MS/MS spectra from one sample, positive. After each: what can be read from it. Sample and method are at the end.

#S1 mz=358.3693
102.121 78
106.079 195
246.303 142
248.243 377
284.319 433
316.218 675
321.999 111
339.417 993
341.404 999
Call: Tentative composition C22H48NO2+. Much of the strong signal is not assigned to this ion. RT 1472 s.

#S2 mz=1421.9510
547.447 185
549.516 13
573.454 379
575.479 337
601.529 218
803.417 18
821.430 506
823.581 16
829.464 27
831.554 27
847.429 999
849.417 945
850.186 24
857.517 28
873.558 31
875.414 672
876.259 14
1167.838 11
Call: Tentative composition C77H140NaO17P2+. Another ion of the same compound would help confirm this. Much of the strong signal is not assigned to this ion. RT 1484 s.

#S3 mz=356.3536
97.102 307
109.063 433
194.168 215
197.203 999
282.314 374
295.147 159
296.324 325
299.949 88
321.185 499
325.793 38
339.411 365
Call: Ion formula C22H46NO2+; adduct and structure open. RT 1457 s.

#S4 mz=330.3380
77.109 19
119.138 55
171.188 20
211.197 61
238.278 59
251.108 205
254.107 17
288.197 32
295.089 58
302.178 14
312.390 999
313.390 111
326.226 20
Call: Tentative composition C20H44NO2+. Much of the strong signal is not assigned to this ion. RT 1482 s.

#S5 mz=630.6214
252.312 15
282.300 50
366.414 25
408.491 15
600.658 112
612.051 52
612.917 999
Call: Reads as inorganic or metal-containing ion. A better scan would help confirm this. RT 1475 s.

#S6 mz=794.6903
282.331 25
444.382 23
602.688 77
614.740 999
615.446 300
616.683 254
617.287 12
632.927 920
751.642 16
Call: Ion formula C48H92NO7+; adduct and structure open. A better scan would help confirm this. Much of the strong signal is not assigned to this ion. RT 1474 s.

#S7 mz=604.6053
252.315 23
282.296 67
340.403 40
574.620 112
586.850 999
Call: Reads as inorganic or metal-containing ion. RT 1479 s.

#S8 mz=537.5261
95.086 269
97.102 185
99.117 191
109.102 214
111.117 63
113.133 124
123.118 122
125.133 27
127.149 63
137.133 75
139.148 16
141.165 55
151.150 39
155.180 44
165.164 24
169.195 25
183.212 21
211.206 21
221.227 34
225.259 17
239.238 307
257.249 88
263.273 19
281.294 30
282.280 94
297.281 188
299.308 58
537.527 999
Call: Formula candidates: C35H69O3+, score 0.85. The first would be C35H68O3 as [M+H]+. If C35H69O3+: peaks explained: 297.281 C19H37O2+, 257.249 C16H33O2+, 239.238 C16H31O+, 225.259 C16H33+, 221.227 C16H29+, 211.206 C14H27O+, 183.212 C13H27+, 169.195 C12H25+, 165.164 C12H21+, 155.180 C11H23+, 151.150 C11H19+, 141.165 C10H21+, 139.148 C10H19+, 137.133 C10H17+, 127.149 C9H19+, 125.133 C9H17+, 123.118 C9H15+, 113.133 C8H17+, 111.117 C8H15+, 109.102 C8H13+, 99.117 C7H15+, 97.102 C7H13+, 95.086 C7H11+. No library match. RT 1469 s.

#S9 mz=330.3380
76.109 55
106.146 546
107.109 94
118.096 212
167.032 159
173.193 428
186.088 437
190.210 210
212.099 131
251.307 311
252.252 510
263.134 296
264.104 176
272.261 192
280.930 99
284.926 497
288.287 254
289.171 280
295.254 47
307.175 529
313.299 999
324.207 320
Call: Ion formula C20H44NO2+; adduct and structure open. Much of the strong signal is not assigned to this ion. RT 1453 s.

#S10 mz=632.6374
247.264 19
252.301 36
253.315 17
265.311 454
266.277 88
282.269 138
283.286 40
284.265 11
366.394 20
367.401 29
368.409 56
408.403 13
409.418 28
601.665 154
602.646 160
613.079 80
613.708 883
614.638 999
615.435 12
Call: Ion formula C42H82NO2+; adduct and structure open. A better scan would help confirm this. Much of the strong signal is not assigned to this ion. RT 1476 s.

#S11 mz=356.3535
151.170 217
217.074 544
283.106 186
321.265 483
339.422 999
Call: Ion formula C22H46NO2+; adduct and structure open. Much of the strong signal is not assigned to this ion. RT 1487 s.

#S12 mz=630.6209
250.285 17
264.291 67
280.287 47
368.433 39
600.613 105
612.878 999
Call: Reads as inorganic or metal-containing ion. RT 1485 s.

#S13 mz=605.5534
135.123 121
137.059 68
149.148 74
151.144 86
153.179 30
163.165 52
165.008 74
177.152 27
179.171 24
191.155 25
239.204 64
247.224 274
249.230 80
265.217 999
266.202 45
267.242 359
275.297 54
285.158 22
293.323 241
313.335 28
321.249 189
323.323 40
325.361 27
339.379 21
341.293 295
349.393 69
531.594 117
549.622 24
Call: Ion formula C39H73O4+; adduct and structure open. A better scan would help confirm this. RT 1465 s.

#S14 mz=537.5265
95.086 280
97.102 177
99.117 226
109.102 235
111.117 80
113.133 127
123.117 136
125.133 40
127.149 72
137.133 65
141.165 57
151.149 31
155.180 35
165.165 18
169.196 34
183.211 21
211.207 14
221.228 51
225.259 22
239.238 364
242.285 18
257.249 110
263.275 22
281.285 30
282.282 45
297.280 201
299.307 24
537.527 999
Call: Formula candidates: C35H69O3+, score 0.88. The first would be C35H68O3 as [M+H]+. If C35H69O3+: main product ions: 297.280 C19H37O2+, 281.285 C19H37O+, 263.275 C19H35+, 257.249 C16H33O2+, 239.238 C16H31O+, 225.259 C16H33+, 221.228 C16H29+, 183.211 C13H27+, 169.196 C12H25+, 165.165 C12H21+, 155.180 C11H23+, 151.149 C11H19+, 141.165 C10H21+, 137.133 C10H17+, 127.149 C9H19+, 125.133 C9H17+, 123.117 C9H15+, 113.133 C8H17+, 111.117 C8H15+, 109.102 C8H13+, 99.117 C7H15+, 97.102 C7H13+, 95.086 C7H11+. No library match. RT 1460 s.

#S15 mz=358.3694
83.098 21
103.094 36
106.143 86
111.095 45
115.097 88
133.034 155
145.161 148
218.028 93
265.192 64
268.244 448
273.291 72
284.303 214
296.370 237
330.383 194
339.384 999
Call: Tentative composition C22H48NO2+. RT 1486 s.

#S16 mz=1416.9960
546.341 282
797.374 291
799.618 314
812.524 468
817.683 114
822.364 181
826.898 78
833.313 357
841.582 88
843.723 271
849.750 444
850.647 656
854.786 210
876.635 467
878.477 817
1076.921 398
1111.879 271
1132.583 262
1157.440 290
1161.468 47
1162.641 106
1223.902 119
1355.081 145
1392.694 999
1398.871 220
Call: Tentative composition C77H144NO17P2+. Much of the strong signal is not assigned to this ion. RT 1481 s.

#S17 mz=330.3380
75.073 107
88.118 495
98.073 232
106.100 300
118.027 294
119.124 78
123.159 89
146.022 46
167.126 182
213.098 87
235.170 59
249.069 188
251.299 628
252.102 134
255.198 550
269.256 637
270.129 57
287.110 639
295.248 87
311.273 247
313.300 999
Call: Ion formula C20H44NO2+; adduct and structure open. Much of the strong signal is not assigned to this ion. RT 1489 s.

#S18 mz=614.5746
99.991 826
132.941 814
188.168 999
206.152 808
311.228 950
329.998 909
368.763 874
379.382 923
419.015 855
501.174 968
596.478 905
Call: Tentative composition C37H76NO5+. RT 1462 s.

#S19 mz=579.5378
95.086 352 C7H11+
97.102 160 C7H13+
99.081 8
99.117 13
109.102 245 C8H13+
111.117 75 C8H15+
113.133 8
123.117 143 C9H15+
125.133 27 C9H17+
137.133 73 C10H17+
139.149 8
151.149 28 C11H19+
165.165 19 C12H21+
179.180 9
193.196 5
221.228 23 C16H29+
239.238 151 C16H31O+
249.259 23 C18H33+
267.270 89 C18H35O+
579.537 999 C37H71O4+ (precursor)
Call: Tentative composition C37H71O4+. RT 1461 s.

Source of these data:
Organism: Homo sapiens
MS platform: LTQ Orbitrap Velos
Study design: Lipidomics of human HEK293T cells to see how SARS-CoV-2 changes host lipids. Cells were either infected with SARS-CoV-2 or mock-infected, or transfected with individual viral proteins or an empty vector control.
Strain: HEK293T
Material: cells
Time: 48 h
Treatment: viral protein NSP7 plasmid
Study: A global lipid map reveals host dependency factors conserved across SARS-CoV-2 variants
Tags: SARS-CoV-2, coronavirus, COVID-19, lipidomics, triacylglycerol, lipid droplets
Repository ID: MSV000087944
